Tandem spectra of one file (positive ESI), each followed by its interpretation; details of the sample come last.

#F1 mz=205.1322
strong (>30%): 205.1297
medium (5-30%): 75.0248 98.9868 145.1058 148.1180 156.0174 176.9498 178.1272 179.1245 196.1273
Ion formula C10H18N2NaO+; adduct and structure open. A better scan would help confirm this. Eluted at 2.8 min.

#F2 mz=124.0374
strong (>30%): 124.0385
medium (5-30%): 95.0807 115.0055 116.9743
Best ion formula, uncertain: C4H7NNaO2+. A better scan would help confirm this. Eluted at 6.5 min.

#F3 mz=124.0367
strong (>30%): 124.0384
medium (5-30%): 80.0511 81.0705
Best ion formula, uncertain: C4H7NNaO2+. A better scan would help confirm this. Eluted at 6.6 min.

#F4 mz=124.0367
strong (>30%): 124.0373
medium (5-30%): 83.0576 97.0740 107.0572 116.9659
Best ion formula, uncertain: C4H7NNaO2+. A better scan would help confirm this. Eluted at 6.7 min.

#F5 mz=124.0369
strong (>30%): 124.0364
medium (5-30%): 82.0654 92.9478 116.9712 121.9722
Best ion formula, uncertain: C4H7NNaO2+. A better scan would help confirm this. Eluted at 6.8 min.

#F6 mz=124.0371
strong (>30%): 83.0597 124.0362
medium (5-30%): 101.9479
Best ion formula, uncertain: C4H7NNaO2+. A better scan would help confirm this. Eluted at 6.8 min.

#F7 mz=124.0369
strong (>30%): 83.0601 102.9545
Best ion formula, uncertain: C4H7NNaO2+. A better scan would help confirm this. Eluted at 6.9 min.

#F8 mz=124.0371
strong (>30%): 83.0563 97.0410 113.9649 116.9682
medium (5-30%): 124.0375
Best ion formula, uncertain: C4H7NNaO2+. A better scan would help confirm this. Eluted at 7.0 min.

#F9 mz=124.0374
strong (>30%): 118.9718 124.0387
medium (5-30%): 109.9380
Best ion formula, uncertain: C4H7NNaO2+. A better scan would help confirm this. Eluted at 7.0 min.

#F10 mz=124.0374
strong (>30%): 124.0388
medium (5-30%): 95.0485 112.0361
Best ion formula, uncertain: C4H7NNaO2+. A better scan would help confirm this. Eluted at 7.1 min.

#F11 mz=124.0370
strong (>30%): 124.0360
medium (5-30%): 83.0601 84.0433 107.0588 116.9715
Best ion formula, uncertain: C4H7NNaO2+. A better scan would help confirm this. Eluted at 7.1 min.

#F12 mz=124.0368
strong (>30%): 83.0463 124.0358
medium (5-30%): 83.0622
Best ion formula, uncertain: C4H7NNaO2+. A better scan would help confirm this. Eluted at 7.2 min.

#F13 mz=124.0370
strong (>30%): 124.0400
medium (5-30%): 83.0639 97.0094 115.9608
Best ion formula, uncertain: C4H7NNaO2+. A better scan would help confirm this. Eluted at 7.3 min.

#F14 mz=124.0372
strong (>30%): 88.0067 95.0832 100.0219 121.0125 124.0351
Best ion formula, uncertain: C4H7NNaO2+. A better scan would help confirm this. Eluted at 7.3 min.

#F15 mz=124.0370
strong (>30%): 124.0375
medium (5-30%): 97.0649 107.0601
Best ion formula, uncertain: C4H7NNaO2+. A better scan would help confirm this. Eluted at 7.3 min.

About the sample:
Sample metadata: blank injection
